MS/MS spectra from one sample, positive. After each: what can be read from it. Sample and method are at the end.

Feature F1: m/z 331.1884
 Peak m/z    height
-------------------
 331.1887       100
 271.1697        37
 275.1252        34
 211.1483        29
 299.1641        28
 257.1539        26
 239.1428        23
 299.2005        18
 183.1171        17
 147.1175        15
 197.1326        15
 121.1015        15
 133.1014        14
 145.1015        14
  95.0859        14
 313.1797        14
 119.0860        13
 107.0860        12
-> Tentative composition C18H28NaO4+. A better scan would help confirm this. It comes off at 633 s.
Peak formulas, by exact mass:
  95.0859 C7H11+
  107.0860 C8H11+
  119.0860 C9H11+
  121.1015 C9H13+
  133.1014 C10H13+
  145.1015 C11H13+
  147.1175 C11H15+
  197.1326 C15H17+
  211.1483 C16H19+
  257.1539 C17H21O2+ (loss of CH7NaO2)
  271.1697 C18H23O2+ (loss of H5NaO2)
  299.1641 C17H24NaO3+ (loss of CH4O)
  313.1797 C18H26NaO3+ (loss of H2O)
  331.1887 precursor

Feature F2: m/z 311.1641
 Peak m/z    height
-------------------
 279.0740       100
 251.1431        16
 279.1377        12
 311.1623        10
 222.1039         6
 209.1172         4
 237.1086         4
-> Tentative composition C20H23O3+. It comes off at 633 s.

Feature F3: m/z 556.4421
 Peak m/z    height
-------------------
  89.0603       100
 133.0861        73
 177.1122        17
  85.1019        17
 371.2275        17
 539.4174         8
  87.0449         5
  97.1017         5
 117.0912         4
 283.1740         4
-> [M+NH4]+ of C28H58O9; a weak lead is Octaethylene glycol monododecyl ether, CCCCCCCCCCCCOCCOCCOCCOCCOCCOCCOCCOCCO or something close to it. Class: Organooxygen compounds. It comes off at 635 s.
Peak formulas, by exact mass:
  85.1019 C6H13+
  87.0449 C4H7O2+
  89.0603 C4H9O2+
  97.1017 C7H13+
  117.0912 C6H13O2+
  133.0861 C6H13O3+
  177.1122 C8H17O4+
  371.2275 C16H35O9+
  539.4174 C28H59O9+ (loss of NH3)
Chance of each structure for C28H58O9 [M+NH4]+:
  Octaethylene glycol monododecyl ether, CCCCCCCCCCCCOCCOCCOCCOCCOCCOCCOCCOCCO 34%
  something else 66%

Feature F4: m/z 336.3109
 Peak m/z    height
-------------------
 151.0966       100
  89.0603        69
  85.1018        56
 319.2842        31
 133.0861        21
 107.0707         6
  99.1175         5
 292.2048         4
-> [M+NH4]+ of C18H38O4; probably Triethylene Glycol Monododecyl Ether, CCCCCCCCCCCCOCCOCCOCCO or a near isomer. Class: Organooxygen compounds. It comes off at 635 s.
Peak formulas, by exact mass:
  85.1018 C6H13+
  99.1175 C7H15+
  107.0707 C4H11O3+
  151.0966 C6H15O4+
  319.2842 C18H39O4+ (loss of NH3)
Chance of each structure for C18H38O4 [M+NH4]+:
  Triethylene Glycol Monododecyl Ether, CCCCCCCCCCCCOCCOCCOCCO 72%
  2-[2-[2-(10-methylundecoxy)ethoxy]ethoxy]ethanol, CC(C)CCCCCCCCCOCCOCCOCCO 6%
  2-[2-[2-(3-methylundecoxy)ethoxy]ethoxy]ethanol, CCCCCCCCC(C)CCOCCOCCOCCO 5%
  2-[2-[2-(9-methylundecoxy)ethoxy]ethoxy]ethanol, CCC(C)CCCCCCCCOCCOCCOCCO 4%
  2-[2-[2-(5-methylundecoxy)ethoxy]ethoxy]ethanol, CCCCCCC(C)CCCCOCCOCCOCCO 3%
  something else 10%

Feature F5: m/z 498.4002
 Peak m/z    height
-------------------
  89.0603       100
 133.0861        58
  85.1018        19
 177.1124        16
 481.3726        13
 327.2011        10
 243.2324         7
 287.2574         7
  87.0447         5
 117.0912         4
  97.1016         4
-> [M+NH4]+ of C25H52O8; a weak lead is CCCCCCCCCCCOCCOCCOCCOCCOCCOCCOCCO or something close to it. Class: Organooxygen compounds. It comes off at 636 s.
Peak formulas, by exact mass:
  85.1018 C6H13+
  87.0447 C4H7O2+
  89.0603 C4H9O2+
  97.1016 C7H13+
  117.0912 C6H13O2+
  133.0861 C6H13O3+
  177.1124 C8H17O4+
  243.2324 C15H31O2+
Chance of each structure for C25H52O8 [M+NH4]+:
  CCCCCCCCCCCOCCOCCOCCOCCOCCOCCOCCO 55%
  something else 45%

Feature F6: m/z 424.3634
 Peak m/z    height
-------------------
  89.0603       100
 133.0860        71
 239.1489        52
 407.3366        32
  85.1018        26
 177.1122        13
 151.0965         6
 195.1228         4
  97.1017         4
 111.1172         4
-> [M+NH4]+ of C22H46O6; probably Laureth-5, CCCCCCCCCCCCOCCOCCOCCOCCOCCO or a near isomer. Class: Organooxygen compounds. It comes off at 637 s.
Peak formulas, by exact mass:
  85.1018 C6H13+
  97.1017 C7H13+
  111.1172 C8H15+
  151.0965 C6H15O4+
  195.1228 C8H19O5+
  239.1489 C10H23O6+
  407.3366 C22H47O6+ (loss of NH3)
Chance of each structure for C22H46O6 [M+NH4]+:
  Laureth-5, CCCCCCCCCCCCOCCOCCOCCOCCOCCO 82%
  something else 18%

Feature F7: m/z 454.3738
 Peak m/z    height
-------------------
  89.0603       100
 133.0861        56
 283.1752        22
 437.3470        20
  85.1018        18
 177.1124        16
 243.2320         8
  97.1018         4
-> [M+NH4]+ of C23H48O7; a weak lead is CCCCCCCCCCCOCCOCCOCCOCCOCCOCCO or something close to it. Class: Organooxygen compounds. It comes off at 637 s.
Peak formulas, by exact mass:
  85.1018 C6H13+
  89.0603 C4H9O2+
  97.1018 C7H13+
  133.0861 C6H13O3+
  177.1124 C8H17O4+
  243.2320 C15H31O2+
  283.1752 C12H27O7+
Chance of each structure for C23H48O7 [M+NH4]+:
  CCCCCCCCCCCOCCOCCOCCOCCOCCOCCO 66%
  something else 34%

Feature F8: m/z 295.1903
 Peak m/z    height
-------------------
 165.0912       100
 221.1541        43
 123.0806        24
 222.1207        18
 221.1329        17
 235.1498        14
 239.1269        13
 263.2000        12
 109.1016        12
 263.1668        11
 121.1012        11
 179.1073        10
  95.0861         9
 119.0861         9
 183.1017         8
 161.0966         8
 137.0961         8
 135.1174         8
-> Likely formula C17H26O4 ([M+H]+, ion C17H27O4+). It comes off at 638 s.
Peak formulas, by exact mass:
  95.0861 C7H11+
  109.1016 C8H13+
  119.0861 C9H11+
  121.1012 C9H13+
  123.0806 C8H11O+
  135.1174 C10H15+
  137.0961 C9H13O+
  161.0966 C11H13O+
  165.0912 C10H13O2+
  179.1073 C11H15O2+
  183.1017 C10H15O3+
  221.1541 C14H21O2+ (loss of C3H6O2)

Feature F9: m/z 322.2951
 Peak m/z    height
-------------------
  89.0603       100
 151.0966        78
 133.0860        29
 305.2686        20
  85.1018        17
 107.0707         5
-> [M+NH4]+ of C17H36O4; a weak lead is 2-[2-(2-undecoxyethoxy)ethoxy]ethanol, CCCCCCCCCCCOCCOCCOCCO or something close to it. Class: Organooxygen compounds. It comes off at 639 s.
Peak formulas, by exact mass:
  85.1018 C6H13+
  107.0707 C4H11O3+
  151.0966 C6H15O4+
  305.2686 C17H37O4+ (loss of NH3)
Chance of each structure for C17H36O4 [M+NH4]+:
  2-[2-(2-undecoxyethoxy)ethoxy]ethanol, CCCCCCCCCCCOCCOCCOCCO 69%
  2-[2-[2-(9-methyldecoxy)ethoxy]ethoxy]ethanol, CC(C)CCCCCCCCOCCOCCOCCO 7%
  something else 24%

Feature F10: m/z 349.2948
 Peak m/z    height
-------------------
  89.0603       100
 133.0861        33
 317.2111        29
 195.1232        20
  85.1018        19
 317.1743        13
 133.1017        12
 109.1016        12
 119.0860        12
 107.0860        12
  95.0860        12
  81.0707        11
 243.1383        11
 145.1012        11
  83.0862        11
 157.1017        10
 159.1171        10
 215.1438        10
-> Tentative composition C19H41O5+. It comes off at 639 s.
Peak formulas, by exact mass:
  81.0707 C6H9+
  83.0862 C6H11+
  85.1018 C6H13+
  95.0860 C7H11+
  107.0860 C8H11+
  109.1016 C8H13+
  119.0860 C9H11+
  133.1017 C10H13+
  145.1012 C11H13+
  159.1171 C12H15+
  195.1232 C8H19O5+
Chance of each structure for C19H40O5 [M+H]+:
  2-[2-[2-[2-(4-methyldecoxy)ethoxy]ethoxy]ethoxy]ethanol, CCCCCCC(C)CCCOCCOCCOCCOCCO 6%
  2-[2-[2-(2-undecoxyethoxy)ethoxy]ethoxy]ethanol, CCCCCCCCCCCOCCOCCOCCOCCO 5%
  2-[2-[2-[2-(2-methyldecoxy)ethoxy]ethoxy]ethoxy]ethanol, CCCCCCCCC(C)COCCOCCOCCOCCO 4%
  2-[2-[2-[2-(3-methyldecoxy)ethoxy]ethoxy]ethoxy]ethanol, CCCCCCCC(C)CCOCCOCCOCCOCCO 4%
  2-[2-[2-[2-(7-methyldecoxy)ethoxy]ethoxy]ethoxy]ethanol, CCCC(C)CCCCCCOCCOCCOCCOCCO 4%
  something else 77%

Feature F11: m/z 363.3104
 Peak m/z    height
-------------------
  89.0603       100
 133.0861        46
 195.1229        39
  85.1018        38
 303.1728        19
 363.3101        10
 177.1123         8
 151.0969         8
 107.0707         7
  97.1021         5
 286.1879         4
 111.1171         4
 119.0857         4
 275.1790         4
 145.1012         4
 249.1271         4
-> [M+H]+ of C20H42O5; a weak lead is 3,6,9,12-Tetraoxatetracosan-1-ol, CCCCCCCCCCCCOCCOCCOCCOCCO or something close to it. Class: Organooxygen compounds. It comes off at 640 s.
Peak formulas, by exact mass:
  85.1018 C6H13+
  97.1021 C7H13+
  107.0707 C4H11O3+
  111.1171 C8H15+
  119.0857 C9H11+
  145.1012 C11H13+
  151.0969 C6H15O4+
  195.1229 C8H19O5+
  363.3101 precursor
Chance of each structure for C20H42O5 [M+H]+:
  3,6,9,12-Tetraoxatetracosan-1-ol, CCCCCCCCCCCCOCCOCCOCCOCCO 29%
  2-[2-[2-[2-(3-methylundecoxy)ethoxy]ethoxy]ethoxy]ethanol, CCCCCCCCC(C)CCOCCOCCOCCOCCO 3%
  something else 68%

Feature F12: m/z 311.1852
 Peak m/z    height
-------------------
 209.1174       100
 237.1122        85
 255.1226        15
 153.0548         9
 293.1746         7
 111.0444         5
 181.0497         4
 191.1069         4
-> Likely formula C17H26O5 ([M+H]+, ion C17H27O5+). It comes off at 641 s.
Peak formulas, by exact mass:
  111.0444 C6H7O2+
  153.0548 C8H9O3+
  181.0497 C9H9O4+
  191.1069 C12H15O2+
  209.1174 C12H17O3+
  237.1122 C13H17O4+ (loss of C4H10O)

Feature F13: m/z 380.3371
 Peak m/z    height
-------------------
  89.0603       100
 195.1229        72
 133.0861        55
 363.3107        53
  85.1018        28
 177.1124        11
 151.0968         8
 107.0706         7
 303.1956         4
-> [M+NH4]+ of C20H42O5; probably 3,6,9,12-Tetraoxatetracosan-1-ol, CCCCCCCCCCCCOCCOCCOCCOCCO or a near isomer. Class: Organooxygen compounds. It comes off at 642 s.
Peak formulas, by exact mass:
  85.1018 C6H13+
  107.0706 C4H11O3+
  151.0968 C6H15O4+
  195.1229 C8H19O5+
  363.3107 C20H43O5+ (loss of NH3)
Chance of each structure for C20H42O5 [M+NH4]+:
  3,6,9,12-Tetraoxatetracosan-1-ol, CCCCCCCCCCCCOCCOCCOCCOCCO 83%
  2-[2-[2-[2-(3-methylundecoxy)ethoxy]ethoxy]ethoxy]ethanol, CCCCCCCCC(C)CCOCCOCCOCCOCCO 6%
  something else 11%

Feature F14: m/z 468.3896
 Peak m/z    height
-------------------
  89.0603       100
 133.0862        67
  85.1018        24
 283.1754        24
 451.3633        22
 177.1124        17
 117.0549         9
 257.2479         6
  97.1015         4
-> Likely formula C24H50O7 ([M+NH4]+, ion C24H54NO7+). Class: Organooxygen compounds. It comes off at 642 s.
Peak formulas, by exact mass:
  85.1018 C6H13+
  97.1015 C7H13+
  117.0549 C5H9O3+
  257.2479 C16H33O2+
  283.1754 C12H27O7+
  451.3633 C24H51O7+ (loss of NH3)
Chance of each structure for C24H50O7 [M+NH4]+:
  Hexaethylene glycol monododecyl ether, CCCCCCCCCCCCOCCOCCOCCOCCOCCOCCO 38%
  CCCCCCCCCCC(C)OCCOCCOCCOCCOCCOCCO (in silico) 5%
  something else 57%

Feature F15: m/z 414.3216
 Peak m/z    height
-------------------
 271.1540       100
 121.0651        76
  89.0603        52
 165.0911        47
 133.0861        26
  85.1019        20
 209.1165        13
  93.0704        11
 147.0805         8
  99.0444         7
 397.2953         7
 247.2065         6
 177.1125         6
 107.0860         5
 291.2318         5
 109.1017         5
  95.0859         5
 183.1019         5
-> Likely formula C23H40O5 ([M+NH4]+, ion C23H44NO5+). It comes off at 643 s.
Peak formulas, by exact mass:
  85.1019 C6H13+
  93.0704 C7H9+
  95.0859 C7H11+
  99.0444 C5H7O2+
  107.0860 C8H11+
  109.1017 C8H13+
  121.0651 C8H9O+
  147.0805 C10H11O+
  165.0911 C10H13O2+
  183.1019 C10H15O3+
  271.1540 C14H23O5+
  397.2953 C23H41O5+ (loss of NH3)
Chance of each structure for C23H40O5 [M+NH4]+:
  CCCCCCC(C)(C)c1ccc(OCCOCCOCCOCCO)cc1 30%
  something else 70%

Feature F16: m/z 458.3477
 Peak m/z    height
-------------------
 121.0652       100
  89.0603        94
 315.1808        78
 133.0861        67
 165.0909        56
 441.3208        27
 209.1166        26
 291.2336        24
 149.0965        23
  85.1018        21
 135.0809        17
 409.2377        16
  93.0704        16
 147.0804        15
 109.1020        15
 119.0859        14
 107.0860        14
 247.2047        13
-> [M+NH4]+ of C25H44O6; a weak lead is CCCCCCCCCc1ccc(OCCOCCOCCOCCOCCO)cc1 or something close to it. Class: Benzene and substituted derivatives. It comes off at 643 s.
Peak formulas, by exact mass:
  85.1018 C6H13+
  93.0704 C7H9+
  107.0860 C8H11+
  109.1020 C8H13+
  119.0859 C9H11+
  121.0652 C8H9O+
  135.0809 C9H11O+
  147.0804 C10H11O+
  149.0965 C10H13O+
  165.0909 C10H13O2+
  315.1808 C16H27O6+
Chance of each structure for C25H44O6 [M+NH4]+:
  CCCCCCC(C)(C)c1ccc(OCCOCCOCCOCCOCCO)cc1 28%
  CCCCCCCCCc1ccc(OCCOCCOCCOCCOCCO)cc1 14%
  something else 58%

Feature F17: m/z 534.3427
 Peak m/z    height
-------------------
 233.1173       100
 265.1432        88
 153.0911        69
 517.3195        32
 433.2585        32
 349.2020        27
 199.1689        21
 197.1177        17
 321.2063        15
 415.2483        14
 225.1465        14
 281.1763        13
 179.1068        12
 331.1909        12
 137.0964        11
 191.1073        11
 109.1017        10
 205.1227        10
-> Likely formula C30H44O7 ([M+NH4]+, ion C30H48NO7+). It comes off at 644 s.
Peak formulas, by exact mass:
  109.1017 C8H13+
  137.0964 C9H13O+
  153.0911 C9H13O2+
  179.1068 C11H15O2+
  191.1073 C12H15O2+
  197.1177 C11H17O3+
  205.1227 C13H17O2+
  233.1173 C14H17O3+
  281.1763 C16H25O4+
  321.2063 C19H29O4+
  331.1909 C20H27O4+
  349.2020 C20H29O5+
  415.2483 C25H35O5+
  433.2585 C25H37O6+
  517.3195 C30H45O7+ (loss of NH3)

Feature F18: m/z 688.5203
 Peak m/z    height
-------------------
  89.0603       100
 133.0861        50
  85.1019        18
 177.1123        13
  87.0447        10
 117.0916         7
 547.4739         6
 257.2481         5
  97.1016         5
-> [M+NH4]+ of C34H70O12; a weak lead is CCCCCCCCCCCCOCCOCCOCCOCCOCCOCCOCCOCCOCCOCCOCCO or something close to it. Class: Organooxygen compounds. It comes off at 647 s.
Peak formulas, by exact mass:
  85.1019 C6H13+
  87.0447 C4H7O2+
  89.0603 C4H9O2+
  97.1016 C7H13+
  117.0916 C6H13O2+
  133.0861 C6H13O3+
  177.1123 C8H17O4+
  257.2481 C16H33O2+
Chance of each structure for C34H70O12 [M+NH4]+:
  CCCCCCCCCCCCOCCOCCOCCOCCOCCOCCOCCOCCOCCOCCOCCO 50%
  something else 50%

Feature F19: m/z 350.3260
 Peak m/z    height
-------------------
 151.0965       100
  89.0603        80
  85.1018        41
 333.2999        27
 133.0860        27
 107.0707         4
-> [M+NH4]+ of C19H40O4; a weak lead is 2-[2-(2-tridecoxyethoxy)ethoxy]ethanol, CCCCCCCCCCCCCOCCOCCOCCO or something close to it. Class: Organooxygen compounds. It comes off at 652 s.
Peak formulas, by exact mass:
  85.1018 C6H13+
  107.0707 C4H11O3+
  151.0965 C6H15O4+
  333.2999 C19H41O4+ (loss of NH3)
Chance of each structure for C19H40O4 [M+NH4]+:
  2-[2-(2-tridecoxyethoxy)ethoxy]ethanol, CCCCCCCCCCCCCOCCOCCOCCO 57%
  something else 43%

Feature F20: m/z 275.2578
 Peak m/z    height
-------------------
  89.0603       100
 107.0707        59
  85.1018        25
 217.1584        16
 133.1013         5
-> [M+H]+ of C16H34O3; a weak lead is 2-(2-dodecoxyethoxy)ethanol, CCCCCCCCCCCCOCCOCCO or something close to it. It comes off at 655 s.
Peak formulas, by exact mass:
  85.1018 C6H13+
  107.0707 C4H11O3+
Chance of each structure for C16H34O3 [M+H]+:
  2-(2-dodecoxyethoxy)ethanol, CCCCCCCCCCCCOCCOCCO 55%
  something else 45%

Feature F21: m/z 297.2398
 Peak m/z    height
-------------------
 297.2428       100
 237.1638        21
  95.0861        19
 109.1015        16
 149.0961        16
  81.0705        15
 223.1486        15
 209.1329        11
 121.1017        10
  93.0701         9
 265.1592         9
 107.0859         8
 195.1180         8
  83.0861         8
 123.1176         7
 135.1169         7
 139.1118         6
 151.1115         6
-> Composition C16H34NaO3+; not identified further. This ion alone may not settle the call. It comes off at 655 s.

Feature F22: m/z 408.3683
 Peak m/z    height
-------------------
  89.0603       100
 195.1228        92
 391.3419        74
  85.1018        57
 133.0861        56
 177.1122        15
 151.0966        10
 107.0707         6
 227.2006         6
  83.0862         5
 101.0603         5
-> [M+NH4]+ of C22H46O5; a weak lead is 2-[2-[2-(2-tetradecoxyethoxy)ethoxy]ethoxy]ethanol, CCCCCCCCCCCCCCOCCOCCOCCOCCO or something close to it. Class: Organooxygen compounds. It comes off at 658 s.
Peak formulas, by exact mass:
  83.0862 C6H11+
  85.1018 C6H13+
  101.0603 C5H9O2+
  107.0707 C4H11O3+
  151.0966 C6H15O4+
  195.1228 C8H19O5+
  391.3419 C22H47O5+ (loss of NH3)
Chance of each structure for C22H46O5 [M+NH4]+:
  2-[2-[2-(2-tetradecoxyethoxy)ethoxy]ethoxy]ethanol, CCCCCCCCCCCCCCOCCOCCOCCOCCO 68%
  something else 32%

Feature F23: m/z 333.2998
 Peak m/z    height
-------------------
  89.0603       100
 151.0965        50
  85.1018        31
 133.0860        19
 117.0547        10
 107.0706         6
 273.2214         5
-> [M+H]+ of C19H40O4; a weak lead is 2-[2-(2-tridecoxyethoxy)ethoxy]ethanol, CCCCCCCCCCCCCOCCOCCOCCO or something close to it. Class: Organooxygen compounds. It comes off at 658 s.
Peak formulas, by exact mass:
  85.1018 C6H13+
  107.0706 C4H11O3+
  117.0547 C5H9O3+
  151.0965 C6H15O4+
Chance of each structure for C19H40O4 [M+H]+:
  2-[2-(2-tridecoxyethoxy)ethoxy]ethanol, CCCCCCCCCCCCCOCCOCCOCCO 51%
  2-[2-[2-(11-methyldodecoxy)ethoxy]ethoxy]ethanol, CC(C)CCCCCCCCCCOCCOCCOCCO 4%
  something else 45%

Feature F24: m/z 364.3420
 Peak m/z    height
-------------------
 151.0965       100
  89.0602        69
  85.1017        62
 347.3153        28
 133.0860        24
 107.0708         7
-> [M+NH4]+ of C20H42O4; a weak lead is 2-[2-(2-tetradecoxyethoxy)ethoxy]ethanol, CCCCCCCCCCCCCCOCCOCCOCCO or something close to it. Class: Organooxygen compounds. It comes off at 659 s.
Peak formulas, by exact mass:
  85.1017 C6H13+
  107.0708 C4H11O3+
  151.0965 C6H15O4+
Chance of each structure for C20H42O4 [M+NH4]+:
  2-[2-(2-tetradecoxyethoxy)ethoxy]ethanol, CCCCCCCCCCCCCCOCCOCCOCCO 61%
  something else 39%

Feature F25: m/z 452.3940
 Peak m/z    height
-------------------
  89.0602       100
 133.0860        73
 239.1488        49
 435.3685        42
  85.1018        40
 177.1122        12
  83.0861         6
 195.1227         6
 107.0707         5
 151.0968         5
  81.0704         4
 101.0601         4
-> [M+NH4]+ of C24H50O6; probably CCCCCCCCCCCCCCOCCOCCOCCOCCOCCO or a near isomer. Class: Organooxygen compounds. It comes off at 660 s.
Peak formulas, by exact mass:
  81.0704 C6H9+
  83.0861 C6H11+
  85.1018 C6H13+
  101.0601 C5H9O2+
  107.0707 C4H11O3+
  151.0968 C6H15O4+
  195.1227 C8H19O5+
  435.3685 C24H51O6+ (loss of NH3)
Chance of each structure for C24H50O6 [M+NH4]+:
  CCCCCCCCCCCCCCOCCOCCOCCOCCOCCO 72%
  something else 28%

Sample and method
Source given for the study: environmental samples
Mass spectrometer: Q Exactive
Preparation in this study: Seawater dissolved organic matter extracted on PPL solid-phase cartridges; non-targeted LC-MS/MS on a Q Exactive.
Extract: PPL solid-phase extraction
Material: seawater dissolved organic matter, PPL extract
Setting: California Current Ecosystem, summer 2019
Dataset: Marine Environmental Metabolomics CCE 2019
